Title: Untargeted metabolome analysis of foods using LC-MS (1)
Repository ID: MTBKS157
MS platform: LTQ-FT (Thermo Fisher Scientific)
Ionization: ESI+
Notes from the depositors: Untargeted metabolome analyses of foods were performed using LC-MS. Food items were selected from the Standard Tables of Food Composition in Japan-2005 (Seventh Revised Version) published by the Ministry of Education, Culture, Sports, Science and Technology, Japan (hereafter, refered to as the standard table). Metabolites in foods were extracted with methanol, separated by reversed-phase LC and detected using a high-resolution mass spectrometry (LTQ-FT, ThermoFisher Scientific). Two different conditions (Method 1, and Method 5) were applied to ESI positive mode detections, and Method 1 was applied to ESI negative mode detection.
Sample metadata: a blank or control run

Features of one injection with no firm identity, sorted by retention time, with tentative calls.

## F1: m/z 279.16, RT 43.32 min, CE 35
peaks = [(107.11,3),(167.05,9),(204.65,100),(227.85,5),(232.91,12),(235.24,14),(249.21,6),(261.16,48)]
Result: Best ion formula, uncertain: C16H23O4+. This spectrum alone may not be enough to confirm it.

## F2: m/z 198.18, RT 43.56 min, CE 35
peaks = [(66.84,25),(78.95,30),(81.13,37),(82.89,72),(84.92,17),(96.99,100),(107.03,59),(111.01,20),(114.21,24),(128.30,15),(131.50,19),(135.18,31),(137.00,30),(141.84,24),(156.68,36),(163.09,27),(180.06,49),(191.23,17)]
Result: Best ion formula, uncertain: C12H24NO+. This spectrum alone may not be enough to confirm it.

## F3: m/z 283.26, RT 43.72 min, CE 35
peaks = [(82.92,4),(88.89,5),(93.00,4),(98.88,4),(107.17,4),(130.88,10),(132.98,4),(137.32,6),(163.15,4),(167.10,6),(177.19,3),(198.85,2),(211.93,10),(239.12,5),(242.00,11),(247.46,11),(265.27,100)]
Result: Best ion formula, uncertain: C18H35O2+. This spectrum alone may not be enough to confirm it.

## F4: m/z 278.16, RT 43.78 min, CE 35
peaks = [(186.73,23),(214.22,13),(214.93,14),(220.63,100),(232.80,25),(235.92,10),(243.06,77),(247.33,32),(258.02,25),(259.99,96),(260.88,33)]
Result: Best ion formula, uncertain: C12H24NO6+. This spectrum alone may not be enough to confirm it.

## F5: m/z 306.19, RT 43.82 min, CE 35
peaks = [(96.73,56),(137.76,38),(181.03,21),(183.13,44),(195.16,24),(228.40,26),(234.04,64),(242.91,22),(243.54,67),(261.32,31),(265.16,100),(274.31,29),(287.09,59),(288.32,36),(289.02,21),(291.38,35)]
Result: Best ion formula, uncertain: C14H28NO6+. This spectrum alone may not be enough to confirm it.

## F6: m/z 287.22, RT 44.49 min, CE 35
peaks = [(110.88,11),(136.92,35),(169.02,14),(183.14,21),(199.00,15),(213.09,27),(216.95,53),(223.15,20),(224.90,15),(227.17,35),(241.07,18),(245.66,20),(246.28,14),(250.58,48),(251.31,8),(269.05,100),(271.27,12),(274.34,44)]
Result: Best ion formula, uncertain: C16H31O4+. This spectrum alone may not be enough to confirm it.

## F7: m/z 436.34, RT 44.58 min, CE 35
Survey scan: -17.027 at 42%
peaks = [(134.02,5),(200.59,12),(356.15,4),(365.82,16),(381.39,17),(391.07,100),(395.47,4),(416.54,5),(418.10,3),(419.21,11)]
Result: Best ion formula, uncertain: C26H46NO4+. This spectrum alone may not be enough to confirm it.

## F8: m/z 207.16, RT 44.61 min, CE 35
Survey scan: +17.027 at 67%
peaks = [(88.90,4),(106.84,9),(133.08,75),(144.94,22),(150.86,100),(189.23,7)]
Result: Best ion formula, uncertain: C10H23O4+. This spectrum alone may not be enough to confirm it.

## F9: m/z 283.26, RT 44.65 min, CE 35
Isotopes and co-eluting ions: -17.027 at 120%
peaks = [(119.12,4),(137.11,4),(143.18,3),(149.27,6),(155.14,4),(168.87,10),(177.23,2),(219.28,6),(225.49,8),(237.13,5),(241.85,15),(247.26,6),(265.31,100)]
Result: Best ion formula, uncertain: C18H35O2+. This spectrum alone may not be enough to confirm it.

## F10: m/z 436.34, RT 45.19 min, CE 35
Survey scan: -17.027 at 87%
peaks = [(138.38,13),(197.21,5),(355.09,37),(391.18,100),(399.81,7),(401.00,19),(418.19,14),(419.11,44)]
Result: Best ion formula, uncertain: C26H46NO4+. This spectrum alone may not be enough to confirm it.

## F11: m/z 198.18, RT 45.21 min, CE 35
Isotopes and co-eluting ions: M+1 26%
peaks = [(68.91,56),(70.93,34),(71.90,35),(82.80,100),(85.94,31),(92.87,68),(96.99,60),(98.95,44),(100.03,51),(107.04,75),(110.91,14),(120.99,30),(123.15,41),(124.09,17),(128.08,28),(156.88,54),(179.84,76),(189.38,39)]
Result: Best ion formula, uncertain: C12H24NO+. This spectrum alone may not be enough to confirm it.

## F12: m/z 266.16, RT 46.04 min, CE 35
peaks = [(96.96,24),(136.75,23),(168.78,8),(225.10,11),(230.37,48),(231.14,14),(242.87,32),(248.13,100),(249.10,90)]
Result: Best ion formula, uncertain: C11H24NO6+. This spectrum alone may not be enough to confirm it. The spectrum may be mixed.

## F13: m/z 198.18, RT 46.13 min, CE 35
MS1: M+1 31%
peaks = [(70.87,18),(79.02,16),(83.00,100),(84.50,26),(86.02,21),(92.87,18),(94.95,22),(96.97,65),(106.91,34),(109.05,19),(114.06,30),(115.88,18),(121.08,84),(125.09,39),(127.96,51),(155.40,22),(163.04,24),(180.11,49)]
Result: Best ion formula, uncertain: C12H24NO+. This spectrum alone may not be enough to confirm it.

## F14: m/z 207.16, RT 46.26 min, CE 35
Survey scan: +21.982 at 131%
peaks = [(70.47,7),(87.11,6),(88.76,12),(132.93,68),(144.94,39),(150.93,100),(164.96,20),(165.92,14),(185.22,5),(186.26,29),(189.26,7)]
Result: Best ion formula, uncertain: C10H23O4+. This spectrum alone may not be enough to confirm it.

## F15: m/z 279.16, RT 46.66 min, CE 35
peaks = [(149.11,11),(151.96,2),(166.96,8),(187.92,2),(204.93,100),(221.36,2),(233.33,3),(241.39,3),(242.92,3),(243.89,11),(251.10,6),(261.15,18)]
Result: Best ion formula, uncertain: C16H23O4+. This spectrum alone may not be enough to confirm it.

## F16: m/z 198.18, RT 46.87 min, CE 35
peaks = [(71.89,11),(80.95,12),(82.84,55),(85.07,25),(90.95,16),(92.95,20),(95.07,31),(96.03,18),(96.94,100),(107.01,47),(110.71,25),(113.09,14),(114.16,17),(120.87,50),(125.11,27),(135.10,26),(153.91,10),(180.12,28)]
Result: Best ion formula, uncertain: C12H24NO+. This spectrum alone may not be enough to confirm it.

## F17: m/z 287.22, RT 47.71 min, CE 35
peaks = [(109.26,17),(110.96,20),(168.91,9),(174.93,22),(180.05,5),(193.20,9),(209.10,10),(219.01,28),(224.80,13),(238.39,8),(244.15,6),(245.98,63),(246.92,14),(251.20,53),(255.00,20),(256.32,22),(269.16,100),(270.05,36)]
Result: Best ion formula, uncertain: C16H31O4+. This spectrum alone may not be enough to confirm it.

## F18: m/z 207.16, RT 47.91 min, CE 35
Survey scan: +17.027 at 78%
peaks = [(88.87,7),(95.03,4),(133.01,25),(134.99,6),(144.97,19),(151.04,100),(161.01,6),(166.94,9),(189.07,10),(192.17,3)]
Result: Best ion formula, uncertain: C10H23O4+. This spectrum alone may not be enough to confirm it.

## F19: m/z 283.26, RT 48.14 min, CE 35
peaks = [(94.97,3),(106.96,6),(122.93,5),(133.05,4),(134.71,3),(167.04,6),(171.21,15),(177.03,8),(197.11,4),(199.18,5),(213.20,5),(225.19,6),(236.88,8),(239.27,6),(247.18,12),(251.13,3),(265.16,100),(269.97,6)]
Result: Best ion formula, uncertain: C18H35O2+. This scan alone may not settle the call.

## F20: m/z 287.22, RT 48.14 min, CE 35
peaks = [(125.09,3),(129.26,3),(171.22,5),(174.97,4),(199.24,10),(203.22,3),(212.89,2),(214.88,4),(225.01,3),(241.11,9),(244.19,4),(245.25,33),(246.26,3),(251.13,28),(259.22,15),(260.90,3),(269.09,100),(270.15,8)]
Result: Best ion formula, uncertain: C16H31O4+. This spectrum alone may not be enough to confirm it.

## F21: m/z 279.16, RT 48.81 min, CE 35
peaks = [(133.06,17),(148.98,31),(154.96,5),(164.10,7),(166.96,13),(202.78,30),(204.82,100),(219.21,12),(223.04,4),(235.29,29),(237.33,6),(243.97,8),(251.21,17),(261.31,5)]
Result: Best ion formula, uncertain: C16H23O4+. This spectrum alone may not be enough to confirm it.

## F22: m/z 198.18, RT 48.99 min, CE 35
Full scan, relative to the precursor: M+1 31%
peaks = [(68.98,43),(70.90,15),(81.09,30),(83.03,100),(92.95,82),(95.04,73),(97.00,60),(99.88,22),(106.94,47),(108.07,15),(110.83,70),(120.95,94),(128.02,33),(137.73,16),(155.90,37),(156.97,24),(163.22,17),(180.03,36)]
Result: Best ion formula, uncertain: C12H24NO+. This spectrum alone may not be enough to confirm it.

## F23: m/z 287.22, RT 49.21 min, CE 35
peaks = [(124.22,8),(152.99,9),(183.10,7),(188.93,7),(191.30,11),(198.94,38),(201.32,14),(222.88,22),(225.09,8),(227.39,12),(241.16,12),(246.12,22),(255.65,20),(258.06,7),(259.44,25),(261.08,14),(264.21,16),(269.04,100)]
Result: Best ion formula, uncertain: C16H31O4+. This spectrum alone may not be enough to confirm it.

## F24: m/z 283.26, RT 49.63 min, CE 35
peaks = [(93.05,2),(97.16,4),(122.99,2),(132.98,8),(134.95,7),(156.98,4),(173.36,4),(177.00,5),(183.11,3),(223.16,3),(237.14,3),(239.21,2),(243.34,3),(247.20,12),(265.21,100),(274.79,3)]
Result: Best ion formula, uncertain: C18H35O2+. This spectrum alone may not be enough to confirm it.

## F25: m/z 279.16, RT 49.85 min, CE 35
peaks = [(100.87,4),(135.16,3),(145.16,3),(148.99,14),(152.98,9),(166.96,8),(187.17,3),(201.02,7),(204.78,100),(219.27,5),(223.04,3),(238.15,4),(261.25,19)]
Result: Best ion formula, uncertain: C16H23O4+. This spectrum alone may not be enough to confirm it.
